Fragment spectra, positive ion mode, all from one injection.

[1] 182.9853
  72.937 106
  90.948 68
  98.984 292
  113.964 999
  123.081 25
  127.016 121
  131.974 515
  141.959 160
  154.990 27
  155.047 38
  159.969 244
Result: Likely inorganic or metal-containing ion. Elutes at 3.2 min.

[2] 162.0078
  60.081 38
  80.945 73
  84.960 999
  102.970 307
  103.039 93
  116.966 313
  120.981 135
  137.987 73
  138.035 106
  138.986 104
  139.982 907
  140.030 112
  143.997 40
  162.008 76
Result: Likely inorganic or metal-containing ion. Elutes at 3.3 min.

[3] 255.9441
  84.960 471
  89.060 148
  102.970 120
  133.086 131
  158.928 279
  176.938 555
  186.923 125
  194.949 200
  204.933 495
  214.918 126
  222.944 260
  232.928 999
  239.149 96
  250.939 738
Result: Likely inorganic or metal-containing ion. Elutes at 3.3 min.

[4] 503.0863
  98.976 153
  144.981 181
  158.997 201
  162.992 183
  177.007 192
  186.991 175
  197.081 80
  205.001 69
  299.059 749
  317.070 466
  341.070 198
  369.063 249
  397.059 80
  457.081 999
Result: Losses from the precursor: CH2O2 to 457.081. Formula candidates: C21H19N4O9S+, score 0.19. Elutes at 3.3 min.

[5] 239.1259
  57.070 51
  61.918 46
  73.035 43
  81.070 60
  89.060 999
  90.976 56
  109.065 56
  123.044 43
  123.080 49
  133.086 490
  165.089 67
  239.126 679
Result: Small ions: 133.086 C6H13O3+, 89.060 C4H9O2+, 81.070 C6H9+, 57.070 C4H9+. Elutes at 3.3 min.

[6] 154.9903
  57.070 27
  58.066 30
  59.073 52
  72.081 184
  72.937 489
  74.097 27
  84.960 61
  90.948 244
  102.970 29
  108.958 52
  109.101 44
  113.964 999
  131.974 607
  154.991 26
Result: Likely inorganic or metal-containing ion. Elutes at 3.3 min.

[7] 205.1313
  60.045 397 [C2H6NO+]
  73.925 32
  84.960 38
  85.018 34
  116.002 43
  128.951 62
  146.962 59
  163.002 49
  167.048 38
  176.157 41
  178.121 733 [C9H17NNaO+ (loss of HCN)]
  182.956 37
  188.070 57
  205.132 999 [precursor]
Result: The ion is C10H18N2NaO+. This scan alone may not settle the call. Elutes at 3.3 min.

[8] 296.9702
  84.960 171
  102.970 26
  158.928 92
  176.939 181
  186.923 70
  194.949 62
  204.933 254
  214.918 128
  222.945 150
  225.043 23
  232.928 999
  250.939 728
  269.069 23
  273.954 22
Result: Likely inorganic or metal-containing ion. Elutes at 3.3 min.

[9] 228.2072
  57.070 43 [C4H9+]
  72.081 999 [C4H10N+]
  128.951 71
  146.962 48
  147.117 66
  156.139 554 [C9H18NO+ (loss of C3H8N2)]
  163.940 245
  165.127 56
  167.071 43
  169.086 46
  175.112 47
  181.951 183
  183.150 502 [C10H19N2O+ (loss of C2H7N)]
  186.956 45
Result: Tentative composition C12H26N3O+. Elutes at 3.4 min.

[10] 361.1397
  178.087 129 [C10H12NO2+]
  227.118 82 [C14H15N2O+]
  239.029 98 [C9H7N2O6+]
  255.113 337 [C15H15N2O2+]
  273.123 999 [C15H17N2O3+ (loss of C3H4O3)]
  274.128 97
  282.110 85
  283.107 357 [C16H15N2O3+ (loss of C2H6O3)]
  299.138 555 [C17H19N2O3+ (loss of CH2O3)]
  301.118 488 [C16H17N2O4+ (loss of C2H4O2)]
  333.146 125
  342.056 83
  343.131 109
  361.136 445 [precursor]
Result: Ion C18H21N2O6+, likely [M+H]+ of C18H20N2O6; structure open. Elutes at 3.4 min.

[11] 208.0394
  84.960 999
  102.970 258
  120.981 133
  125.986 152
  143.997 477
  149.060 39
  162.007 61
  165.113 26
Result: Reads as calcium adduct ion (CaC7H10N3O2+). Elutes at 3.4 min.

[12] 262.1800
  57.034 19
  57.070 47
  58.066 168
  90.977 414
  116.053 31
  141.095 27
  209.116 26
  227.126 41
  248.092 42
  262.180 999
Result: The ion is C16H24NO2+. This scan alone may not settle the call. Elutes at 3.4 min.

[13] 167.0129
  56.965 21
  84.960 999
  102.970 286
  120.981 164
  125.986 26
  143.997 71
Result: Likely inorganic or metal-containing ion. Elutes at 3.4 min.

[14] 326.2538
  57.034 55 [C3H5O+]
  59.050 999 [C3H7O+]
  93.069 42
  98.876 32
  117.091 289 [C6H13O2+]
  123.042 37
  144.811 38
  185.133 47
  226.916 53
  292.915 34
  298.936 66
  309.226 138 [C15H33O6+ (loss of NH3)]
Result: [M+NH4]+ of C15H32O6; best candidate, uncertain: PPG (5), CC(O)COC(C)COC(C)COC(C)COC(C)CO. Class: Organooxygen compounds. Elutes at 3.5 min.
Candidates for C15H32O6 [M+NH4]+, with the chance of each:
- PPG (5), CC(O)COC(C)COC(C)COC(C)COC(C)CO 69%
- OCCCOCCCOCCCOCCCOCCCO 9%
- CC(O)COCC(C)OC(C)COCC(C)OC(C)CO 3%
- not listed 19%

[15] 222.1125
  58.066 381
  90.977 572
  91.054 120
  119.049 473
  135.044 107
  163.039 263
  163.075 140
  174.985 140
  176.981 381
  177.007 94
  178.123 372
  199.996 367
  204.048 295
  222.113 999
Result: The ion is C12H16NO3+. This scan alone may not settle the call. Elutes at 3.5 min.

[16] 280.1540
  82.945 136
  84.960 99
  90.977 117
  113.060 221 [C6H9O2+]
  124.087 131
  156.012 117
  204.043 407
  206.081 340 [C11H12NO3+ (loss of C4H10O)]
  207.102 92 [C12H15O3+ (loss of C3H7NO)]
  213.079 99
  234.961 350
  262.144 871 [C15H20NO3+ (loss of H2O)]
  264.124 223 [C14H18NO4+ (loss of CH4)]
  280.154 999 [precursor]
Result: Tentative composition C15H22NO4+. Another ion of the same compound would help confirm this. Elutes at 3.5 min.

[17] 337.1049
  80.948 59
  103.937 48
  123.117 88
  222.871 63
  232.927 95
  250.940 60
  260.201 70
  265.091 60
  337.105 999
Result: Tentative composition C18H18NaO5+. This scan alone may not settle the call. Elutes at 3.5 min.

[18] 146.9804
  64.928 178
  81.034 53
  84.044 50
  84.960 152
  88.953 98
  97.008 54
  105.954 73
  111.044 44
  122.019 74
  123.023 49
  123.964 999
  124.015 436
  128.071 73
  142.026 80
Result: Likely inorganic or metal-containing ion. This scan alone may not settle the call. Elutes at 3.5 min.

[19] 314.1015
  105.033 33
  120.081 999 [C8H10N+ phenylalanine immonium]
  149.024 372 [C8H5O3+ (*C(=O)c1ccccc1C(=O)O)]
  149.060 425 [C9H9O2+ (*C(Cc1ccccc1)C(=O)O)]
  166.087 269 [C9H12NO2+ (*NC(Cc1ccccc1)C(=O)O)]
  167.091 24
  189.052 24
  232.075 39
  232.928 46
  250.086 193 [C16H12NO2+ (loss of CH2O2 + H2O)]
  250.938 23
  284.917 24
Result: [M+H]+ of C17H15NO5, probably 2-[(1-carboxy-2-phenylethyl)carbamoyl]benzoic acid, O=C(O)c1ccccc1C(=O)NC(Cc1ccccc1)C(=O)O. Class: Carboxylic acids and derivatives. Elutes at 3.5 min.
Candidates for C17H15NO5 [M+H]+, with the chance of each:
- 2-[(1-carboxy-2-phenylethyl)carbamoyl]benzoic acid, O=C(O)c1ccccc1C(=O)NC(Cc1ccccc1)C(=O)O 76%
- not listed 24%

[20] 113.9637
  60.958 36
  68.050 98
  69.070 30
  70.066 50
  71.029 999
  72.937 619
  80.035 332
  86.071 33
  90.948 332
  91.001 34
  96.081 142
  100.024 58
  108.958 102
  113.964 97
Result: Reads as iron adduct ion (FeC2H4NO+). This scan alone may not settle the call. Elutes at 3.5 min.

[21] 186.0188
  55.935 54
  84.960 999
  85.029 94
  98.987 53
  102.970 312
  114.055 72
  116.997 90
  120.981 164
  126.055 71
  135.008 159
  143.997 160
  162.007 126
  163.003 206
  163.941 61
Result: Reads as calcium adduct ion (CaC4H8N3O3+). Elutes at 3.5 min.

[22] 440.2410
  86.097 177 [C5H12N+]
  90.977 45
  93.061 32
  104.107 913 [C5H14NO+]
  125.000 47 [C2H6O4P+]
  146.143 39
  184.074 999 [C5H15NO4P+]
  259.056 33
  263.900 35
  440.242 150 [precursor]
Result: Tentatively the lipid PC 11:0 (C19H38NO8P, [M+H]+). Elutes at 3.5 min.

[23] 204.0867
  51.979 35
  60.045 999 [C2H6NO+]
  84.960 197
  85.029 174 [C4H5O2+]
  102.072 38
  102.970 44
  109.065 49 [C7H9O+ (loss of CH5NO4)]
  123.080 173
  139.982 261
  144.045 69
  163.003 168
Result: Tentative composition C8H14NO5+. The call may need more than this one scan. Elutes at 3.5 min.
Candidates, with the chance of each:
- N-Acetyl-glucopyranosylamine, CC(=O)NC1OC(CO)C(O)C(O)C1O as [M+H-H2O]+ 7%
- CC(=O)NC1=CC(O)C(O)C(CO)O1 as [M+H]+ 4%
- not listed 89%

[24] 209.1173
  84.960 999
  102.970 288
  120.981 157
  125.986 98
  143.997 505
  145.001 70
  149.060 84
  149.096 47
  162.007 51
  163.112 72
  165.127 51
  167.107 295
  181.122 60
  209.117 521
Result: The ion is C12H17O3+. This scan alone may not settle the call. Some main peaks are unassigned, so the spectrum may be mixed. Elutes at 3.6 min.

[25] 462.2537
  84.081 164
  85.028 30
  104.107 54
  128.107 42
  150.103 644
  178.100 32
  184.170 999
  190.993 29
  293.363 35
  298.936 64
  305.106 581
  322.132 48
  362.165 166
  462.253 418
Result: Small ions: 150.103 C8H12N3+, 104.107 C5H14NO+, 84.081 C5H10N+. Formula candidates: C23H36N5O3S+, score 0.09. Elutes at 3.6 min.

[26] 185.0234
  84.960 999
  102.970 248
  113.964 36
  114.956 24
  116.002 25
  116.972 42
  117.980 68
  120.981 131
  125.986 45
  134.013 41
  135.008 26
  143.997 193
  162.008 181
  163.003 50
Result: Reads as calcium adduct ion (CaC5H9N2O3+). Elutes at 3.6 min.

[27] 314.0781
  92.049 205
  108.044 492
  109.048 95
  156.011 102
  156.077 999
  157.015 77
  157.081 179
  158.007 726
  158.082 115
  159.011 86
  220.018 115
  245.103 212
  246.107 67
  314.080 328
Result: Small ions: 158.082 C7H12NO3+, 108.044 C6H6NO+, 92.049 C6H6N+. Elutes at 3.6 min.

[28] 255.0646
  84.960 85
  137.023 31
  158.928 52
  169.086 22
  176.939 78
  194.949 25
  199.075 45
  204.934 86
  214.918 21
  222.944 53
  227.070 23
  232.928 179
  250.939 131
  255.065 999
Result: Likely inorganic or metal-containing ion. Elutes at 3.6 min.

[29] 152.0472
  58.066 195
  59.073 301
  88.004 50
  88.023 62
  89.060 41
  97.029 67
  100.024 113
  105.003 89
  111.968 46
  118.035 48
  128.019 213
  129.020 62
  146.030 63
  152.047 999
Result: Tentative composition C6H11KNO+. Another ion of the same compound would help confirm this. Elutes at 3.6 min.
